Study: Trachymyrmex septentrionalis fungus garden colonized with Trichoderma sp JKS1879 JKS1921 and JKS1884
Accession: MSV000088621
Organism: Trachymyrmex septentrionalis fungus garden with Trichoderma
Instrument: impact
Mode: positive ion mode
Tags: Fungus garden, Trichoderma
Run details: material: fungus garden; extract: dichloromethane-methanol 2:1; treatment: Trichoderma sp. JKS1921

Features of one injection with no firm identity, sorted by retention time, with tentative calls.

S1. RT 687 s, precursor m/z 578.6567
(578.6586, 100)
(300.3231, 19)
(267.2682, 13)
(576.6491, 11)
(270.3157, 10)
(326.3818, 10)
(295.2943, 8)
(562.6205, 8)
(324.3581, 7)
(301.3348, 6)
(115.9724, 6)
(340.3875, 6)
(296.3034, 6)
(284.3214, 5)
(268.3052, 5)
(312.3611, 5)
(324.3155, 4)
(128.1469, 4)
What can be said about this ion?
Ion formula probably C40H84N+. This scan alone may not settle the call.

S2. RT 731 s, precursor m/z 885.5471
(283.0193, 100) C6H13NaO9P+
(591.2597, 22)
(603.5358, 11)
(885.5485, 9) C45H83NaO13P+ (precursor)
(609.2687, 9)
(284.0219, 7)
(592.2635, 5)
(610.2730, 4)
(604.5377, 4)
(625.5192, 3)
(300.1593, 3)
(285.0240, 3)
(413.2348, 2)
(498.2888, 2)
(605.5380, 2)
(549.2525, 2)
(286.9926, 2)
(531.2374, 2)
Which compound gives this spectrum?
Likely formula C45H83O13P ([M+Na]+, ion C45H83NaO13P+). Likely class: Glycerophospholipids.

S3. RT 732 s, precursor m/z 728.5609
(184.0750, 100) C5H15NO4P+
(337.2742, 36) C21H37O3+
(589.5547, 12)
(338.2761, 10)
(294.3166, 5) C20H40N+
(392.2947, 5)
(263.2365, 3)
(320.8656, 3)
(339.2838, 3)
(307.2990, 3)
(123.1197, 3)
(125.0070, 3)
(308.3048, 3)
(590.5579, 2)
(587.5285, 2)
(161.1340, 2)
(309.3210, 2)
(135.1212, 2)
Identity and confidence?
Ion formula probably C41H79NO7P+. This scan alone may not settle the call.
